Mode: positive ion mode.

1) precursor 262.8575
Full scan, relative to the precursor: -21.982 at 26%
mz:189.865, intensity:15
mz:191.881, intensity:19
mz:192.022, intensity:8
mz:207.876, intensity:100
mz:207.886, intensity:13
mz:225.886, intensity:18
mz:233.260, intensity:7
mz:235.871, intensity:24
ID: Reads as inorganic or metal-containing ion. Confidence 0.65. Eluted at 0.3 min. Energy setting: 35.

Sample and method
Acquired on: Thermo Orbitrap ID-X tribrid
Sample metadata: run type: pooled QC; material: Blood (plasma); chromatography: Reversed phase; Thermo Accucore C18 (100 2.1mm, 2.6um)
Dataset: Metabolomics of COVID patients
Accession: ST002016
